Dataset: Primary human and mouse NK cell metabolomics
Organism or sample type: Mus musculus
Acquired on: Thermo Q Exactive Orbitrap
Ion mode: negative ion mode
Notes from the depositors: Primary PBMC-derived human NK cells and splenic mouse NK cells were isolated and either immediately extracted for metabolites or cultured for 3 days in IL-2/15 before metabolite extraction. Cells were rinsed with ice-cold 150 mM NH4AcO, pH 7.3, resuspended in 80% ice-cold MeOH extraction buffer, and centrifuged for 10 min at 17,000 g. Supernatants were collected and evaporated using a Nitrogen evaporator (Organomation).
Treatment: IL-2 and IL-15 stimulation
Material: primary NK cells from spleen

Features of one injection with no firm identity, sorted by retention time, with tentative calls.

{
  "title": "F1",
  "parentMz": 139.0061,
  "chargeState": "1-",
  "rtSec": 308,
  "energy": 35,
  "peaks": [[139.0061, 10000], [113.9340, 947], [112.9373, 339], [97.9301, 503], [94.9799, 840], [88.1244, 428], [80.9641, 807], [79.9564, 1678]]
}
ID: Likely inorganic or metal-containing ion.

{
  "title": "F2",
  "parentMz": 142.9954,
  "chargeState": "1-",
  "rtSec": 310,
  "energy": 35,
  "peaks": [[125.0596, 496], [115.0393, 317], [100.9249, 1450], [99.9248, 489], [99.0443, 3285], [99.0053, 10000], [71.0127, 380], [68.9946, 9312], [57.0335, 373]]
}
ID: Losses from the precursor: CO2 to 99.0053, C2H2O3 to 68.9946. Formula: undetermined. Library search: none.

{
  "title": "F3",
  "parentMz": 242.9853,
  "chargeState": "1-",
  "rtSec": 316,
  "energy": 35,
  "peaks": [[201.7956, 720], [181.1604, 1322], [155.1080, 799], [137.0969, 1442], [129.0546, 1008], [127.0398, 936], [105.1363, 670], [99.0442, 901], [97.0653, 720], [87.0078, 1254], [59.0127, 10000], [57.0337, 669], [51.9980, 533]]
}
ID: Formula: undetermined. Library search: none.

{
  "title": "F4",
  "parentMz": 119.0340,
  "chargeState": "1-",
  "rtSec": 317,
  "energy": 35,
  "peaks": [[119.0343, 1030, "C4H7O4- precursor"], [101.0600, 892], [91.0759, 682], [59.0127, 10000, "C2H3O2- (C2H4O2 lost)"]]
}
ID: Ion formula probably C4H7O4-.

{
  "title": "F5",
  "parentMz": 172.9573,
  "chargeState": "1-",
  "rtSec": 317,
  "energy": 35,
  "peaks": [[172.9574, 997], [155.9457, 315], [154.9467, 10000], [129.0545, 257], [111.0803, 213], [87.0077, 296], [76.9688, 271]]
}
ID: Losses from the precursor: H2O to 154.9467. Ranked ion formulas (unconfirmed): C7H3Cl2O- 0.84. Top candidate: [M-H]- of C7H4Cl2O. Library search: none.

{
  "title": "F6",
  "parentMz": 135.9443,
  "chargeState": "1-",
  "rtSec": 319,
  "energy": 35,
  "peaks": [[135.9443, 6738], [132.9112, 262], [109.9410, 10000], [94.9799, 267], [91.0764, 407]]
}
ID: Likely inorganic or metal-containing ion.

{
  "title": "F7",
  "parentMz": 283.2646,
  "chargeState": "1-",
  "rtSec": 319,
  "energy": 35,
  "peaks": [[283.2642, 10000, "C18H35O2- precursor"], [218.2668, 382], [166.0546, 435], [97.0648, 348, "C6H9O- (C12H26O lost)"], [91.0818, 411], [91.0762, 1087, "C4H11O2- (C14H24 lost)"]]
}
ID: Ion formula probably C18H35O2-.
Chance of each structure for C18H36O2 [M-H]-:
stearic acid, CCCCCCCCCCCCCCCCCC(=O)O: 11%
other: 89%

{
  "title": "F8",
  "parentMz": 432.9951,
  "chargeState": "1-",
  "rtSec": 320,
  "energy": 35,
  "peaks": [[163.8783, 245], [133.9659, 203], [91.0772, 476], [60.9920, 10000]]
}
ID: Ranked ion formulas (unconfirmed): C12H11N4O10P2- 0.13. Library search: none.

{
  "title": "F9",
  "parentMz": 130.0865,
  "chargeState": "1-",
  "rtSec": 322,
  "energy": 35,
  "peaks": [[130.0865, 10000, "C6H12NO2- precursor"], [91.0756, 246, "C4H11O2- (C2HN lost)"], [87.0442, 490, "C4H7O2- (C2H5N lost)"], [50.0046, 163, "C3N- (C3H12O2 lost)"]]
}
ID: Ion formula probably C6H12NO2-.

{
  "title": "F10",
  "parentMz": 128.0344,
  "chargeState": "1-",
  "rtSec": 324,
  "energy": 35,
  "peaks": [[128.0344, 10000, "C5H6NO3- precursor"], [111.0442, 291], [98.8681, 143], [85.0283, 484, "C4H5O2- (HNCO lost)"], [84.0443, 506, "C4H6NO- (CO2 lost)"], [82.0287, 509, "C4H4NO- (CH2O2 lost)"], [68.9945, 464], [58.9926, 330]]
}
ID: Ion formula C5H6NO3-; adduct and structure open. Class: Carboxylic acids and derivatives. This scan alone may not settle the call.

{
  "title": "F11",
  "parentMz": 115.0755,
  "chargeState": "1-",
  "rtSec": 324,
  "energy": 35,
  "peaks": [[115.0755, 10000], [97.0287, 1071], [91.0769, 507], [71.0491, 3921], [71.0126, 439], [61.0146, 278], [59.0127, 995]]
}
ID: Losses from the precursor: C4H8 to 59.0127. Ranked ion formulas (unconfirmed): C6H11O2- 0.68. Top candidate: [M-H]- of C6H12O2. If C6H11O2-: fragment formulas: 71.0491 C4H7O-, 71.0126 C3H3O2-, 59.0127 C2H3O2-. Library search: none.

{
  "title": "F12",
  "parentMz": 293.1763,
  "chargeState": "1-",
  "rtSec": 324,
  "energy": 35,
  "peaks": [[236.1053, 6660], [221.1549, 10000, "C14H21O2- (C3H4O2 lost)"], [220.1468, 4133], [193.1596, 1620, "C13H21O- (C4H4O3 lost)"], [164.1321, 1050], [151.8323, 762], [143.0711, 934, "C7H11O3- (C10H14O lost)"], [127.0753, 907, "C7H11O2- (C10H14O2 lost)"], [91.0778, 1434, "C4H11O2-"], [71.0128, 1012, "C3H3O2-"]]
}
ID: Tentatively CC(C)(C)C1=CC(O)(CCC(=O)O)C=C(C(C)(C)C)C1=O or a related isomer (C17H26O4, [M-H]-).
Chance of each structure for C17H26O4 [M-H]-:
CC(C)(C)C1=CC(O)(CCC(=O)O)C=C(C(C)(C)C)C1=O: 33%
2-(3,5-ditert-butyl-4-hydroxyphenoxy)propanoic acid, CC(Oc1cc(C(C)(C)C)c(O)c(C(C)(C)C)c1)C(=O)O: 10%
other: 57%

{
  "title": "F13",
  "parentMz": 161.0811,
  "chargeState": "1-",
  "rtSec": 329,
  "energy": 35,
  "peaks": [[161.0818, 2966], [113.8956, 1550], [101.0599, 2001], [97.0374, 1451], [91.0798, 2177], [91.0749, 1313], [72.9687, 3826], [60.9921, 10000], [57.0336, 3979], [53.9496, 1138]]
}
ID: By mass alone: 57.0336 C3H5O-. Formula: undetermined. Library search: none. The spectrum may be mixed.

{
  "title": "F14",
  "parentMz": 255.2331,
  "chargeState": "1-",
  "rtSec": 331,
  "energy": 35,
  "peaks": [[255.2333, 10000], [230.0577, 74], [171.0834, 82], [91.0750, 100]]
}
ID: Ion formula probably C16H31O2-.

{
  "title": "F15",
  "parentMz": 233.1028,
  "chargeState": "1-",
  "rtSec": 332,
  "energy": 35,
  "peaks": [[215.0922, 6005, "C10H15O5- (H2O lost)"], [214.9139, 10000], [171.1022, 9351, "C9H15O3- (CH2O3 lost)"], [154.9462, 2913], [153.0921, 2144, "C9H13O2- (CH4O4 lost)"], [125.0966, 3244, "C8H13O- (C2H4O5 lost)"], [91.0775, 2454, "C4H11O2- (C6H6O4 lost)"], [87.0080, 1809, "C3H3O3- (C7H14O3 lost)"], [81.0773, 1708], [70.9185, 1625], [60.9207, 1374], [59.9603, 1494]]
}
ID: Ion formula C10H17O6-; adduct and structure open. Class: Fatty Acyls. This ion alone may not settle the call.
